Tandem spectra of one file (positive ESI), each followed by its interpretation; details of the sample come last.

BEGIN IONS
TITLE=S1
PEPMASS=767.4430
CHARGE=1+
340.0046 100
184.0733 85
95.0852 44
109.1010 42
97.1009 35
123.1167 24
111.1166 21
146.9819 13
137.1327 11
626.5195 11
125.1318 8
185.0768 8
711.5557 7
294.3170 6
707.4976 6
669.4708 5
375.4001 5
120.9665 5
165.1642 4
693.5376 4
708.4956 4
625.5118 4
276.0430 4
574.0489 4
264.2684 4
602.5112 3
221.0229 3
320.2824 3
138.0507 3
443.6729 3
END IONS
Low-mass fragments fit 137.1327 C10H17+, 125.1318 C9H17+, 123.1167 C9H15+, 111.1166 C8H15+, 109.1010 C8H13+, 97.1009 C7H13+, 95.0852 C7H11+. Retention 65.2 min.

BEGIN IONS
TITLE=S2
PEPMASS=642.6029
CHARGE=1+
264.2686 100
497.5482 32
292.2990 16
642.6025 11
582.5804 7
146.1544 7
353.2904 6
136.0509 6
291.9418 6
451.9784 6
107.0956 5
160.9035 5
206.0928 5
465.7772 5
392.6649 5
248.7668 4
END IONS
Ion formula probably C39H80NO5+. A better scan would help confirm this. Confidence 0.87. Retention 65.2 min.
Peak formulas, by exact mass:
  642.6025 C39H80NO5+ (precursor)
  582.5804 C37H76NO3+ loss of C2H4O2
  292.2990 C20H38N+
  264.2686 C18H34N+

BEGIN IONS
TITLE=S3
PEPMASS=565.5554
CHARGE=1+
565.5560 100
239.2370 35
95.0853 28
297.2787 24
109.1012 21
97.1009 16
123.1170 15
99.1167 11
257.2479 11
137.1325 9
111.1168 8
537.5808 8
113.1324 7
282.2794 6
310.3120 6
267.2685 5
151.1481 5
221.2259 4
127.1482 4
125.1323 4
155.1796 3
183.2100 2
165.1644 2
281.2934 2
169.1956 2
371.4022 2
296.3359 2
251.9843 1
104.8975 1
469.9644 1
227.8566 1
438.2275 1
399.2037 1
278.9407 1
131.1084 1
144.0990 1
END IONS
Ion formula probably C37H73O3+. This ion alone may not settle the call. Confidence 0.76. Retention 65.3 min.
Peak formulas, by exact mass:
  565.5560 C37H73O3+ (precursor)
  297.2787 C19H37O2+
  267.2685 C18H35O+
  257.2479 C16H33O2+
  239.2370 C16H31O+
  221.2259 C16H29+
  183.2100 C13H27+
  169.1956 C12H25+
  165.1644 C12H21+
  155.1796 C11H23+
  151.1481 C11H19+
  137.1325 C10H17+
  127.1482 C9H19+
  125.1323 C9H17+
  123.1170 C9H15+
  113.1324 C8H17+
  111.1168 C8H15+
  109.1012 C8H13+
  99.1167 C7H15+
  97.1009 C7H13+
  95.0853 C7H11+

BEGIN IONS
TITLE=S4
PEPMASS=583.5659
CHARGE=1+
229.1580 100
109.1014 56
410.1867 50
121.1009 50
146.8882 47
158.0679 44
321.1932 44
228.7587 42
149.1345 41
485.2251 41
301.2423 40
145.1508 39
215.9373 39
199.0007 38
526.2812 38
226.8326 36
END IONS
Ion formula probably C37H75O4+. Retention 65.4 min.

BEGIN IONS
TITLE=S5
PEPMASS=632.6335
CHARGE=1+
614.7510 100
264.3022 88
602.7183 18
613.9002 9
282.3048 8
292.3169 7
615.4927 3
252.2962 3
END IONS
Ion formula probably C42H82NO2+. A better scan would help confirm this. Some main peaks are unassigned, so the spectrum may be mixed. Retention 65.4 min.

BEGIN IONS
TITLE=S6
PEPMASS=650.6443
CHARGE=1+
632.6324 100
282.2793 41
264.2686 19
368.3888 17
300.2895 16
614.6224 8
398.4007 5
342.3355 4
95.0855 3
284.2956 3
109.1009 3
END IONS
A weak lead: Cer 42:1;O2, C42H83NO3, [M+H]+. Confidence 0.57. Retention 65.5 min.
Peak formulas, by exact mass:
  632.6324 C42H82NO2+ loss of H2O
  614.6224 C42H80NO+ loss of 2 H2O
  398.4007 C25H52NO2+
  368.3888 C24H50NO+
  342.3355 C21H44NO2+
  300.2895 C18H38NO2+
  282.2793 C18H36NO+
  264.2686 C18H34N+

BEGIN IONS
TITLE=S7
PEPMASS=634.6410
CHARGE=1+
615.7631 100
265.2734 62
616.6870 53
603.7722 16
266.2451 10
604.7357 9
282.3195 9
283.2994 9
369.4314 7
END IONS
Likely inorganic or metal-containing ion. Confidence 0.80. Retention 65.6 min.

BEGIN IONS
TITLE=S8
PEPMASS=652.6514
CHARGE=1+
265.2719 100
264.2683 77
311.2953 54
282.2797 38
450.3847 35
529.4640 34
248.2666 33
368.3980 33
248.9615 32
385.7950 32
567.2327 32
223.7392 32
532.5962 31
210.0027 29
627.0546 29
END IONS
Ion formula probably C42H84NO3+. What was isolated is the M+2 isotope of that ion. Retention 65.6 min.

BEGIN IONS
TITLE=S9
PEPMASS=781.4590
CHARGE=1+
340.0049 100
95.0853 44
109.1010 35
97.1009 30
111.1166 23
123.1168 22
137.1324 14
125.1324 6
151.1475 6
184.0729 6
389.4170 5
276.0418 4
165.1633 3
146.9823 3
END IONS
Low-mass fragments fit 151.1475 C11H19+, 137.1324 C10H17+, 125.1324 C9H17+, 123.1168 C9H15+, 111.1166 C8H15+, 109.1010 C8H13+, 97.1009 C7H13+, 95.0853 C7H11+. Retention 65.9 min.

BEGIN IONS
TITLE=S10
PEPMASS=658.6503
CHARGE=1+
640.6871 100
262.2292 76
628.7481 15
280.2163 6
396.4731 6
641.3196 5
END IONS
The ion is C44H84NO2+. A better scan would help confirm this. Some main peaks are unassigned, so the spectrum may be mixed. Retention 66.1 min.

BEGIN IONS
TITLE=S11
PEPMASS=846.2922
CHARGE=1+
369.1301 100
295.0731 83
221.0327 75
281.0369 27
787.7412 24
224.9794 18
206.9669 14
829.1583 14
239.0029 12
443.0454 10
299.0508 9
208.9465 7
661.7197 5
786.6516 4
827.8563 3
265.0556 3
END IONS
Likely siloxane background ion. A better scan would help confirm this. Confidence 0.93. Retention 66.5 min.

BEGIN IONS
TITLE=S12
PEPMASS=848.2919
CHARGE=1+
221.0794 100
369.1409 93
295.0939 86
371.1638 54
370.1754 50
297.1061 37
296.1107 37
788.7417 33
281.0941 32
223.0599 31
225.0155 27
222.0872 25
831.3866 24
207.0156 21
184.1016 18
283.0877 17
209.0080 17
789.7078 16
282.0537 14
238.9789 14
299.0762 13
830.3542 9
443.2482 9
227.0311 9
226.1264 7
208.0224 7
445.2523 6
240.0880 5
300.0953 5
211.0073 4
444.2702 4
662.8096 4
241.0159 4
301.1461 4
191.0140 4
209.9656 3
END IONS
Likely siloxane background ion. A better scan would help confirm this. Confidence 0.93. Retention 66.5 min.

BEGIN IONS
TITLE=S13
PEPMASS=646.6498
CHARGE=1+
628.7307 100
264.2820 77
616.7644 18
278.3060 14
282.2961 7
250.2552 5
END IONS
The ion is C43H84NO2+. A better scan would help confirm this. Some main peaks are unassigned, so the spectrum may be mixed. Retention 66.5 min.

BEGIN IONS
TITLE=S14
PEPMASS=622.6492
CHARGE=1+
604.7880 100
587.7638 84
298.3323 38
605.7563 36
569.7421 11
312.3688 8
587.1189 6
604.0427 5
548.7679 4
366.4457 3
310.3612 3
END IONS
The ion is C41H84NO2+. A better scan would help confirm this. Some main peaks are unassigned, so the spectrum may be mixed. Retention 66.6 min.

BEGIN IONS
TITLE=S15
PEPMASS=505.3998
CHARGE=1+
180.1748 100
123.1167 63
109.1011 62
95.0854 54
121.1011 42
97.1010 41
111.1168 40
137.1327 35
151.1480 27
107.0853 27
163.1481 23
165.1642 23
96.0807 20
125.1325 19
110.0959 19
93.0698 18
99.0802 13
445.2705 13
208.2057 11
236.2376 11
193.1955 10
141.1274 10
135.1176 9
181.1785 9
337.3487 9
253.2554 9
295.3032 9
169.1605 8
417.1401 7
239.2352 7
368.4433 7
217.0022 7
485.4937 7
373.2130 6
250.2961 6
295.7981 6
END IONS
Ion formula probably C30H53N2O4+. A better scan would help confirm this. Confidence 0.82. Retention 66.9 min.
Peak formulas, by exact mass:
  236.2376 C16H30N+
  208.2057 C14H26N+
  193.1955 C14H25+
  180.1748 C12H22N+
  165.1642 C12H21+
  163.1481 C12H19+
  151.1480 C11H19+
  141.1274 C9H17O+
  137.1327 C10H17+
  135.1176 C10H15+
  125.1325 C9H17+
  123.1167 C9H15+
  121.1011 C9H13+
  111.1168 C8H15+
  110.0959 C7H12N+
  109.1011 C8H13+
  107.0853 C8H11+
  99.0802 C6H11O+
  97.1010 C7H13+
  96.0807 C6H10N+
  95.0854 C7H11+
  93.0698 C7H9+

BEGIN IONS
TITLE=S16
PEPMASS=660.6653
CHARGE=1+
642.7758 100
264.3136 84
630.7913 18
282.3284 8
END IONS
The ion is C44H86NO2+. A better scan would help confirm this. Some main peaks are unassigned, so the spectrum may be mixed. Retention 67.1 min.

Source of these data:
Organism: Homo sapiens
Instrument: LTQ Orbitrap Velos
Method: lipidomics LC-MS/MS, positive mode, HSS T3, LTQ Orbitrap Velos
Material: primary lung fibroblasts
Time: 48 h
Treatment: mock infection (no virus)
Data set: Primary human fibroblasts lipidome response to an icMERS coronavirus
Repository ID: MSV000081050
